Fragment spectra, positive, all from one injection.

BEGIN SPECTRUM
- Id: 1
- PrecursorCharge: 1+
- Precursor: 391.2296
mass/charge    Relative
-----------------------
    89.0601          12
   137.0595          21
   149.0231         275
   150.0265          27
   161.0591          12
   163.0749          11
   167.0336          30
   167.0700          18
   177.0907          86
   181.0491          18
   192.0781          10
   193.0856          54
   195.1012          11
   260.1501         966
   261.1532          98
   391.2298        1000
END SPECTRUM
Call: Ion formula probably C17H36NaO8+. Another ion of the same compound would help confirm this. Retention 153 s.

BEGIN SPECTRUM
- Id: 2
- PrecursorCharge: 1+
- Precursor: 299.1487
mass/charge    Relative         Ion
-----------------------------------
    79.0548         207     C6H7+
    85.0652         237    C5H9O+
    91.0546         293     C7H7+
    93.0702         239     C7H9+
    95.0495         269    C6H7O+
    99.0443         199   C5H7O2+
   105.0701         174     C8H9+
   107.0857         213    C8H11+
   113.0600         210   C6H9O2+
   117.0700         198     C9H9+
   119.0340         405   C4H7O4+
   119.0857         492    C9H11+
   121.1012         219    C9H13+
   133.1011         389
   135.0803         236   C9H11O+
   135.1167         207   C10H15+
   143.0855         203   C11H11+
   151.0731         167
   161.0959        1000  C11H13O+
   163.0726         329
   163.1114         258  C11H15O+
   165.0920         234 C10H13O2+
   179.1064         595 C11H15O2+
   183.1011         353 C10H15O3+
   189.0907         287 C12H13O2+
   207.1013         448 C12H15O3+
   281.1375         382 C15H21O5+
   299.1482         815 precursor
END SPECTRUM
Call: Likely formula C15H22O6 ([M+H]+, ion C15H23O6+). This scan alone may not settle the call. Retention 158 s.
Chance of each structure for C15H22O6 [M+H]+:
Cc1ccc(C2OCC(O)C(C(O)C(O)CO)O2)cc1C (14%)
Cc1ccc(C2OC(CO)C(O)C(C(O)CO)O2)cc1C (7%)
Cc1ccc(C2OCC(O)C(C(O)C(O)CO)O2)c(C)c1 (5%)
none of these (74%)

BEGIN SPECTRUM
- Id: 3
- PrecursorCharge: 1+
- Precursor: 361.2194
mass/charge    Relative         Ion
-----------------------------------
    80.0549          26
    81.0703           9     C6H9+
    86.0970           9
    87.0445          14   C4H7O2+
    89.0601         126   C4H9O2+
    93.0704           8     C7H9+
    95.0494           7    C6H7O+
    95.0859           9    C7H11+
    99.0454           8
   102.0678          16
   109.0650           7    C7H9O+
   123.0805           8   C8H11O+
   124.0809           9
   133.0858          64
   137.0596          10   C8H9O2+
   151.0390           7
   151.0752           9  C9H11O2+
   161.0595          10
   163.0751          13 C10H11O2+
   165.0906           8 C10H13O2+
   167.0701          34  C9H11O3+
   177.0910          10 C11H13O2+
   177.1118          15  C8H17O4+
   181.0495          16
   181.0855          30 C10H13O3+
   189.0908          27
   285.1112          10
   361.2191        1000 precursor
END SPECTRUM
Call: Ion formula probably C16H34NaO7+. Another ion of the same compound would help confirm this. Retention 164 s.

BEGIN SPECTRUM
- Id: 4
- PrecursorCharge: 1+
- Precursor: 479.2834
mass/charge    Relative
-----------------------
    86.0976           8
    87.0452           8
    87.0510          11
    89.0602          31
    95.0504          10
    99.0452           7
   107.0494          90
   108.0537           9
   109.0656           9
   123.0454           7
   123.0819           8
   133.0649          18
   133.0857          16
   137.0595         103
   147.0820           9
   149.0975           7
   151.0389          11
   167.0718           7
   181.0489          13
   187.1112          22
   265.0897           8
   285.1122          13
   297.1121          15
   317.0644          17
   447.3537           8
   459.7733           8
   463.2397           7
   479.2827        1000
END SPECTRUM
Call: Fragments with one fitting formula: 109.0656 C7H9O+, 107.0494 C7H7O+, 89.0602 C4H9O2+. Retention 166 s.

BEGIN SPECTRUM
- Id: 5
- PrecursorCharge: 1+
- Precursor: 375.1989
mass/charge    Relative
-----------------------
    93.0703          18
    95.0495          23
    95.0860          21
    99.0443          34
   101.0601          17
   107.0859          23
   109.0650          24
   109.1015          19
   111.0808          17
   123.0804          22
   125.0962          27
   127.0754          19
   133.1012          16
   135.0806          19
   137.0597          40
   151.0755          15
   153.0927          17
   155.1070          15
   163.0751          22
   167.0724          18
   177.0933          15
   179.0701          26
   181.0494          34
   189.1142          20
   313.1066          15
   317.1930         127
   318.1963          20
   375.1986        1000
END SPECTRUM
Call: Ranked ion formulas (unconfirmed): C16H32NaO8+ (87% of fragment height). Fragments with one fitting formula: 155.1070 C9H15O2+, 135.0806 C9H11O+, 125.0962 C8H13O+, 111.0808 C7H11O+, 109.1015 C8H13+, 109.0650 C7H9O+, 107.0859 C8H11+, 101.0601 C5H9O2+, 99.0443 C5H7O2+, 95.0860 C7H11+, 95.0495 C6H7O+, 93.0703 C7H9+. Retention 169 s.

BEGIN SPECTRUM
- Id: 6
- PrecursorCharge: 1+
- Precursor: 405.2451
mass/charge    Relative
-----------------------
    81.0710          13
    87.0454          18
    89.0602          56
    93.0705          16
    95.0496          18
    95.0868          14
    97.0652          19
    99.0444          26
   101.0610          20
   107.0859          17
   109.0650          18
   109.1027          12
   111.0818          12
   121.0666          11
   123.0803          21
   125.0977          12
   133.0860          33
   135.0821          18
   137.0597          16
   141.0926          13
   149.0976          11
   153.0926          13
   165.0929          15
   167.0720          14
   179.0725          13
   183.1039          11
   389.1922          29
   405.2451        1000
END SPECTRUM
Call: Fragments with one fitting formula: 109.0650 C7H9O+, 107.0859 C8H11+, 99.0444 C5H7O2+, 97.0652 C6H9O+, 95.0496 C6H7O+, 93.0705 C7H9+, 89.0602 C4H9O2+. Retention 172 s.

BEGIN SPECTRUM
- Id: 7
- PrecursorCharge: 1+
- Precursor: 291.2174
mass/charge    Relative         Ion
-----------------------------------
    81.0704         339     C6H9+
    83.0861         140    C6H11+
    85.0652         262    C5H9O+
    91.0546         613     C7H7+
    93.0703         133     C7H9+
    95.0859         146    C7H11+
    97.0662          95
    99.0444         205   C5H7O2+
    99.0808        1000   C6H11O+
   107.0858         139    C8H11+
   109.0650         110    C7H9O+
   109.1014          94    C8H13+
   117.0911          99  C6H13O2+
   119.0855         133    C9H11+
   121.1012          93    C9H13+
   123.0820         129
   125.0961         127   C8H13O+
   127.1118         230   C8H15O+
   133.1011         105
   135.0804         135   C9H11O+
   143.1085          95
   145.1011          96   C11H13+
   147.1165         107   C11H15+
   149.0962         117  C10H13O+
   153.0908          99  C9H13O2+
   155.1064         174  C9H15O2+
   157.1222         235  C9H17O2+
   200.1642         334
END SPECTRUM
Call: Ion formula probably C15H31O5+. Another ion of the same compound would help confirm this. Retention 179 s.

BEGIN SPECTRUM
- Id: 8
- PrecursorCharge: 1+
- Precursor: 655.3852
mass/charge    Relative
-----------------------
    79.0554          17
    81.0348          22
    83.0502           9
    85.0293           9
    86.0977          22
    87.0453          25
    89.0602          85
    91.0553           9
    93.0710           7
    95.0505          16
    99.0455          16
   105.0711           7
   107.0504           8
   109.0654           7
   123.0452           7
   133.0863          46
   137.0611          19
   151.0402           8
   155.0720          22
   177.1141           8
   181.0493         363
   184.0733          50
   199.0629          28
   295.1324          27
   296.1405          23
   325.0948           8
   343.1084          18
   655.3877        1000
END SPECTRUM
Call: Fragments with one fitting formula: 89.0602 C4H9O2+. Retention 181 s.

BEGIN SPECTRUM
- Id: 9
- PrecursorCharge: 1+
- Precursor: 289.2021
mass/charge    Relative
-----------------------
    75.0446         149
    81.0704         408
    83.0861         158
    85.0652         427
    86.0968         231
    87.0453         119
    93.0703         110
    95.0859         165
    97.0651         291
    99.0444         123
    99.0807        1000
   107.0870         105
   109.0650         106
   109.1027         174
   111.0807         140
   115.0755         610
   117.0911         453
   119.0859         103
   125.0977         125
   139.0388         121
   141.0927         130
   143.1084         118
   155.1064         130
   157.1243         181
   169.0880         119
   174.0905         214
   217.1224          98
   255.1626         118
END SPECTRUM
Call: Fragments with one fitting formula: 115.0755 C6H11O2+, 111.0807 C7H11O+, 99.0807 C6H11O+, 99.0444 C5H7O2+, 97.0651 C6H9O+, 95.0859 C7H11+, 86.0968 C5H12N+, 85.0652 C5H9O+, 83.0861 C6H11+, 81.0704 C6H9+, 75.0446 C3H7O2+. Retention 181 s.

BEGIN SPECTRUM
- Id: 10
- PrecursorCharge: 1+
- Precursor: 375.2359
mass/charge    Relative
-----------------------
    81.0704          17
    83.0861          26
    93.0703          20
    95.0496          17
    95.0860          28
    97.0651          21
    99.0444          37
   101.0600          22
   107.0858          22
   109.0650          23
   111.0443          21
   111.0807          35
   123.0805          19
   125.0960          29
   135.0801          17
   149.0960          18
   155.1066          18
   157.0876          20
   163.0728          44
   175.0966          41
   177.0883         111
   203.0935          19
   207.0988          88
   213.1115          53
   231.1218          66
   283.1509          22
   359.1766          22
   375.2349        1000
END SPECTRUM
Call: Fragments with one fitting formula: 111.0807 C7H11O+, 111.0443 C6H7O2+, 109.0650 C7H9O+, 107.0858 C8H11+, 101.0600 C5H9O2+, 99.0444 C5H7O2+, 97.0651 C6H9O+, 95.0860 C7H11+, 95.0496 C6H7O+, 93.0703 C7H9+, 83.0861 C6H11+, 81.0704 C6H9+. Retention 183 s.

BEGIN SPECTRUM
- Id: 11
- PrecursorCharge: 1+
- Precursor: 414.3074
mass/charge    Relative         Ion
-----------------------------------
    81.0705          36
    85.0653          40    C5H9O+
    87.0445         104   C4H7O2+
    89.0602        1000   C4H9O2+
    90.0643          44
    93.0712          39
    95.0497          46    C6H7O+
    99.0443          75   C5H7O2+
   101.0601          91   C5H9O2+
   103.0756         231  C5H11O2+
   107.0857          44    C8H11+
   109.0648          50    C7H9O+
   115.0756          58  C6H11O2+
   117.0911         146  C6H13O2+
   123.0807          45   C8H11O+
   125.0961          94   C8H13O+
   127.1118          40
   133.0860         135
   147.1014         423  C7H15O3+
   148.1047          36
   155.1070          47  C9H15O2+
   161.1190          52
   165.0908          43 C10H13O2+
   175.1329          47  C9H19O3+
   177.1127          45  C8H17O4+
   205.1429         143 C10H21O4+
   209.1167          91 C12H17O3+
   397.2795          95 C19H41O8+
END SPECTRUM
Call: Likely formula C19H40O8 ([M+NH4]+, ion C19H44NO8+). Retention 185 s.

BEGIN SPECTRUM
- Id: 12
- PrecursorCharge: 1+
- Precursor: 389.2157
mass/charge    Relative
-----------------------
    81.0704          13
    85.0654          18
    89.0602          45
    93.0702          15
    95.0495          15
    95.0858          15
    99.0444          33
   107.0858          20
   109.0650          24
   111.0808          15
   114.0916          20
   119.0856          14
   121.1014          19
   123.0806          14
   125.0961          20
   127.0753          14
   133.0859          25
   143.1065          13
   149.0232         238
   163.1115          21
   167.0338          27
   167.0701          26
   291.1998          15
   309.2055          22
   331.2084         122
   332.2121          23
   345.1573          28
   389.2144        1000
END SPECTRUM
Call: Fragments with one fitting formula: 123.0806 C8H11O+, 121.1014 C9H13+, 119.0856 C9H11+, 114.0916 C6H12NO+, 111.0808 C7H11O+, 109.0650 C7H9O+, 107.0858 C8H11+, 99.0444 C5H7O2+, 95.0858 C7H11+, 95.0495 C6H7O+, 93.0702 C7H9+, 89.0602 C4H9O2+, 85.0654 C5H9O+, 81.0704 C6H9+. Retention 186 s.

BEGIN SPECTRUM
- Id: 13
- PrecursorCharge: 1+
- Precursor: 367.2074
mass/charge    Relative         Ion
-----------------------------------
    81.0703          48     C6H9+
    83.0497          35    C5H7O+
    85.0653          42    C5H9O+
    89.0601          36   C4H9O2+
    93.0702          45     C7H9+
    95.0496          42    C6H7O+
    95.0859          38    C7H11+
    97.0651          42    C6H9O+
    99.0444         133   C5H7O2+
    99.0808          51   C6H11O+
   101.0600          57   C5H9O2+
   107.0859          56    C8H11+
   109.0650          64    C7H9O+
   111.0806          34   C7H11O+
   117.0547         328   C5H9O3+
   123.0803          50   C8H11O+
   125.0597          34   C7H9O2+
   125.0960          44   C8H13O+
   135.0804          41   C9H11O+
   139.0752          35  C8H11O2+
   149.0959          34  C10H13O+
   165.0907          52 C10H13O2+
   183.1019          43 C10H15O3+
   251.1248          76 C12H20NaO4+
   309.1666          51 C15H26NaO5+
   331.1913          47
   349.1998         136 C18H30NaO5+
   367.2095        1000 precursor
END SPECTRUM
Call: Ion formula probably C18H32NaO6+. This scan alone may not settle the call. Retention 187 s.

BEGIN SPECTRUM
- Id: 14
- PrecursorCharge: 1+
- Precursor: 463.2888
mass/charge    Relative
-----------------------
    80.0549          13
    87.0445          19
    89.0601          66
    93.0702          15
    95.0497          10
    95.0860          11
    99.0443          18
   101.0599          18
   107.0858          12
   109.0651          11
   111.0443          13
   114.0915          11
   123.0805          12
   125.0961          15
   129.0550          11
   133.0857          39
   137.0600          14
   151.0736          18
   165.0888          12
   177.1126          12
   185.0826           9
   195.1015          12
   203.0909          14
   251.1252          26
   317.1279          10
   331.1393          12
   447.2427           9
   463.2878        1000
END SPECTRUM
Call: Fragments with one fitting formula: 129.0550 C6H9O3+, 114.0915 C6H12NO+, 111.0443 C6H7O2+, 109.0651 C7H9O+, 107.0858 C8H11+, 101.0599 C5H9O2+, 99.0443 C5H7O2+, 95.0860 C7H11+, 95.0497 C6H7O+, 93.0702 C7H9+, 89.0601 C4H9O2+, 87.0445 C4H7O2+. Retention 187 s.

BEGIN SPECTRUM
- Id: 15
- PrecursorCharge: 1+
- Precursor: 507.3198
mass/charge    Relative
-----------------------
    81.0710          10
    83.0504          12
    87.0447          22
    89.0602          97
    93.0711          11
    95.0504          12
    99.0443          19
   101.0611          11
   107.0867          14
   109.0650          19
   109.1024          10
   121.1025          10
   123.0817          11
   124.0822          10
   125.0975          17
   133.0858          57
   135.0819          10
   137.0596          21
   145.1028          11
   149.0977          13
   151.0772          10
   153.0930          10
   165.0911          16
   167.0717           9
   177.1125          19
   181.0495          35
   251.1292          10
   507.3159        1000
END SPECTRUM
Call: Fragments with one fitting formula: 109.0650 C7H9O+, 99.0443 C5H7O2+, 89.0602 C4H9O2+, 87.0447 C4H7O2+. Retention 190 s.

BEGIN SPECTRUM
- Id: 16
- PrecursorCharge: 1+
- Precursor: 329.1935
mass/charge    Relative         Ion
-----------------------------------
    81.0703          10     C6H9+
    83.0496           7    C5H7O+
    93.0702           7     C7H9+
    95.0494           9    C6H7O+
    95.0858          16    C7H11+
    97.0650           8    C6H9O+
    99.0445          10   C5H7O2+
   101.0601           7   C5H9O2+
   107.0856           8    C8H11+
   109.0648           9    C7H9O+
   111.0442           7   C6H7O2+
   123.0805          10   C8H11O+
   125.0598           8   C7H9O2+
   125.0961          13   C8H13O+
   137.0596          18   C8H9O2+
   151.0387          24   C8H7O3+
   151.0750          17  C9H11O2+
   161.0596           8
   189.0908           7
   215.1251         163 C7H15N6O2+
   216.1285          21
   225.0904           7
   242.1749          15
   253.0859          16
   285.1119          10
   287.1279           8
   299.1826          16 C12H23N6O3+
   329.1929        1000 precursor
END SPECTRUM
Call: Ion formula probably C13H25N6O4+. The call may need more than this one scan. Retention 191 s.
Chance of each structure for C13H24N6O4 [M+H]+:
H-Gly-Pro-Arg-OH, NCC(=O)N1CCCC1C(=O)NC(CCCN=C(N)N)C(=O)O (35%)
none of these (65%)

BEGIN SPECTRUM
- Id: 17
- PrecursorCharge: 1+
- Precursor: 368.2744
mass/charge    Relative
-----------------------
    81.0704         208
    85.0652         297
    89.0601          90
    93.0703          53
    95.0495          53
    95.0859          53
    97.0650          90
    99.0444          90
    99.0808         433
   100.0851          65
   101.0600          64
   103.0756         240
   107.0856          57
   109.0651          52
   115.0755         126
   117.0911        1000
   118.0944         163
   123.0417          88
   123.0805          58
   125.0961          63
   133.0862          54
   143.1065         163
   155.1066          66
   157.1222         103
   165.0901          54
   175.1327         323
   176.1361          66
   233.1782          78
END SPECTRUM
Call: Fragments with one fitting formula: 117.0911 C6H13O2+, 115.0755 C6H11O2+, 109.0651 C7H9O+, 107.0856 C8H11+, 103.0756 C5H11O2+, 101.0600 C5H9O2+, 99.0808 C6H11O+, 99.0444 C5H7O2+, 97.0650 C6H9O+, 95.0859 C7H11+, 95.0495 C6H7O+, 93.0703 C7H9+, 89.0601 C4H9O2+, 85.0652 C5H9O+, 81.0704 C6H9+. Retention 192 s.

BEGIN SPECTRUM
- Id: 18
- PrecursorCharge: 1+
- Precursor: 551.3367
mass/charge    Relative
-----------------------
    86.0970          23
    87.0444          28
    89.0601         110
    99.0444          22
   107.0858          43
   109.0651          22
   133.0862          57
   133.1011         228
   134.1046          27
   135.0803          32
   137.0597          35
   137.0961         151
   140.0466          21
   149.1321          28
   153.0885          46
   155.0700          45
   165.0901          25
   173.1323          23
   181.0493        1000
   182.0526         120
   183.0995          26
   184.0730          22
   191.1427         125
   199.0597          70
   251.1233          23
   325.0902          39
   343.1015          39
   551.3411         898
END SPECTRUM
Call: Fragments with one fitting formula: 89.0601 C4H9O2+. Retention 195 s.

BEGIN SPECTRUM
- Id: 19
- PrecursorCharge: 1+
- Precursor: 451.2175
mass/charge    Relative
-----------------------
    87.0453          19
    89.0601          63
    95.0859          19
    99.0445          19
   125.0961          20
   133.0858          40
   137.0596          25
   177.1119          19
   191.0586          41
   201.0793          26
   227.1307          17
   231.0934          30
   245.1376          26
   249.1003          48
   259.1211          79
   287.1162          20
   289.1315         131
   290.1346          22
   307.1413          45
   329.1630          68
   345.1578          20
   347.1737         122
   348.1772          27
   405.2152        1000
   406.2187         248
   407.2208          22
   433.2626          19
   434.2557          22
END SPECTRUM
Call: Ion formula probably C20H35O11+. The call may need more than this one scan. Retention 198 s.

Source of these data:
Source given for the study: environmental samples
Instrument: Q Exactive
Material: surface swab
Extract: 50% ethanol swab
Setting: roommates apartment
Study: MS Human Habitat Group 4
